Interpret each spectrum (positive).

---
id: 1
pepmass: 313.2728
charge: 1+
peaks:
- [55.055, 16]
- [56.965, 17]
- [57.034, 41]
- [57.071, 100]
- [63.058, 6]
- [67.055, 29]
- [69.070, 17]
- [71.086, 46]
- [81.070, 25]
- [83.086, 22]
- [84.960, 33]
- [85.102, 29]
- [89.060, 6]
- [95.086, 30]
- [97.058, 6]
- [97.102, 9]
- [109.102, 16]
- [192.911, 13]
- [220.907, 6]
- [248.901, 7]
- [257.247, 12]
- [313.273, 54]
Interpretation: Likely the lipid MG 16:0 (C19H38O4, [M+H-H2O]+). Confidence 0.81. Observed at 633 s.
Peak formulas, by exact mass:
55.055 = C4H7+
57.034 = C3H5O+
57.071 = C4H9+
67.055 = C5H7+
69.070 = C5H9+
71.086 = C5H11+
81.070 = C6H9+
83.086 = C6H11+
85.102 = C6H13+
95.086 = C7H11+
97.102 = C7H13+
109.102 = C8H13+
257.247 = C16H33O2+ (C3H4O lost)
313.273 = C19H37O3+ precursor

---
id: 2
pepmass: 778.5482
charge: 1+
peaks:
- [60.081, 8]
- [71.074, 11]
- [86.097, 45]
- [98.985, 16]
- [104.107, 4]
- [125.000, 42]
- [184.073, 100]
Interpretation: Fragments with one fitting formula: 86.097 C5H12N+, 60.081 C3H10N+. No confident formula. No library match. Observed at 641 s.

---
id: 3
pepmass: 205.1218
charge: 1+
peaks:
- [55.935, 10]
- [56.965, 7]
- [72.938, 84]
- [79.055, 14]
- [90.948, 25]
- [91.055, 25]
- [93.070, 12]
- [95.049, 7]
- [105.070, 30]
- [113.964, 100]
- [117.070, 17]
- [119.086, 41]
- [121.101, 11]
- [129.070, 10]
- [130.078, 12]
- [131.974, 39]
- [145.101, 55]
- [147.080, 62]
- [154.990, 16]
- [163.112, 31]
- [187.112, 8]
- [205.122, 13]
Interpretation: The ion is C13H17O2+. Confidence 0.98. Observed at 656 s.
Peak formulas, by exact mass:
79.055 = C6H7+ (C7H10O2 lost)
91.055 = C7H7+ (C6H10O2 lost)
93.070 = C7H9+ (C6H8O2 lost)
95.049 = C6H7O+ (C7H10O lost)
105.070 = C8H9+ (C5H8O2 lost)
117.070 = C9H9+ (C4H8O2 lost)
119.086 = C9H11+ (C4H6O2 lost)
121.101 = C9H13+ (C4H4O2 lost)
129.070 = C10H9+ (C3H8O2 lost)
130.078 = C10H10+•
145.101 = C11H13+ (C2H4O2 lost)
147.080 = C10H11O+ (C3H6O lost)
163.112 = C11H15O+ (C2H2O lost)
187.112 = C13H15O+ (H2O lost)
205.122 = C13H17O2+ precursor

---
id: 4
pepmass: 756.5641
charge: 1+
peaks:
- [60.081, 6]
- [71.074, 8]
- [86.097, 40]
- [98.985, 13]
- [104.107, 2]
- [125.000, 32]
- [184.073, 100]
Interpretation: Fragments with one fitting formula: 86.097 C5H12N+, 60.081 C3H10N+. No confident formula. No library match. Observed at 668 s.

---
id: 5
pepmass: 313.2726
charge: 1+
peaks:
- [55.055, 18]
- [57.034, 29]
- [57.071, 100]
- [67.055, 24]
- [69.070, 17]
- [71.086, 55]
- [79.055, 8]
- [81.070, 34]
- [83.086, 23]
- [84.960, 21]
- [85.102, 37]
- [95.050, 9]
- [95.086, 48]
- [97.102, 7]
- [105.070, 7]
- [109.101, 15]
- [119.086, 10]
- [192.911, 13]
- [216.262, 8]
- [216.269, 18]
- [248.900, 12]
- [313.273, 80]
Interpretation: Likely the lipid MG 16:0 (C19H38O4, [M+H-H2O]+). Confidence 0.81. Observed at 686 s.
Peak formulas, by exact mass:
55.055 = C4H7+
57.034 = C3H5O+
57.071 = C4H9+
67.055 = C5H7+
69.070 = C5H9+
71.086 = C5H11+
79.055 = C6H7+
81.070 = C6H9+
83.086 = C6H11+
85.102 = C6H13+
95.050 = C6H7O+
95.086 = C7H11+
97.102 = C7H13+
105.070 = C8H9+
109.101 = C8H13+
119.086 = C9H11+ (C10H26O3 lost)
313.273 = C19H37O3+ precursor

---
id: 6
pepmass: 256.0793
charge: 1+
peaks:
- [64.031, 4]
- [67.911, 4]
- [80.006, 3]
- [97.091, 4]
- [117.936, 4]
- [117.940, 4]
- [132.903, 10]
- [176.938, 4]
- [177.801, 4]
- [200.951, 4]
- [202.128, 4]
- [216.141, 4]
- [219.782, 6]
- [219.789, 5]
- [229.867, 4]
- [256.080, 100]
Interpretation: The ion is C10H19NNaOS2+. Another ion of the same compound would help confirm this. Observed at 694 s.

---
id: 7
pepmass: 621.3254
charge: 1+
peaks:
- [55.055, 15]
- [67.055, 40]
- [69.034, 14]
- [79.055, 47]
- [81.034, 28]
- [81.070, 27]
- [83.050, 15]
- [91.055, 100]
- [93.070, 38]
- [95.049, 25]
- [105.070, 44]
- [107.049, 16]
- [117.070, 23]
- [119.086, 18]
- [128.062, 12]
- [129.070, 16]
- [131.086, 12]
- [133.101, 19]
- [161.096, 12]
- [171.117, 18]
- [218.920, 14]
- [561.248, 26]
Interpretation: Tentative composition C33H49O11+. Confidence 0.56. Observed at 727 s.
Peak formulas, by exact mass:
55.055 = C4H7+
67.055 = C5H7+
69.034 = C4H5O+
79.055 = C6H7+
81.034 = C5H5O+
81.070 = C6H9+
83.050 = C5H7O+
91.055 = C7H7+
93.070 = C7H9+
95.049 = C6H7O+
105.070 = C8H9+
107.049 = C7H7O+
117.070 = C9H9+
119.086 = C9H11+
128.062 = C10H8+•
129.070 = C10H9+
131.086 = C10H11+
133.101 = C10H13+
161.096 = C11H13O+
171.117 = C13H15+

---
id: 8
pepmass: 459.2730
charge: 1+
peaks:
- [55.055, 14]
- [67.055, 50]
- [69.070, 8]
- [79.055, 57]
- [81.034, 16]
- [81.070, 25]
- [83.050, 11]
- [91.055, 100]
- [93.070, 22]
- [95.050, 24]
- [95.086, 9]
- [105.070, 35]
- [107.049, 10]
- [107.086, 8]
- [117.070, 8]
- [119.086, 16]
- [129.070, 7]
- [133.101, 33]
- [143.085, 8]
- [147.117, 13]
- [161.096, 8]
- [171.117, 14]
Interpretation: Tentative composition C27H39O6+. Confidence 0.80. Observed at 727 s.
Peak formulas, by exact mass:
55.055 = C4H7+
67.055 = C5H7+
69.070 = C5H9+
79.055 = C6H7+
81.034 = C5H5O+
81.070 = C6H9+
83.050 = C5H7O+
91.055 = C7H7+
93.070 = C7H9+
95.050 = C6H7O+
95.086 = C7H11+
105.070 = C8H9+
107.049 = C7H7O+
107.086 = C8H11+
117.070 = C9H9+
119.086 = C9H11+
129.070 = C10H9+
133.101 = C10H13+
143.085 = C11H11+
147.117 = C11H15+
161.096 = C11H13O+
171.117 = C13H15+

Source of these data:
Organism or sample type: Arabidopsis thaliana
MS platform: Q Exactive
Setting: far-red enriched light
Method: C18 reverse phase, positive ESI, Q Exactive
Time: 3 h after wounding
Material: leaves
Extract: methanol-water (1:1)
Treatment: wounding
Genotype: sulfotransferase 2a mutant
Data set: Athaliana WT mutant 0-6h positive mode
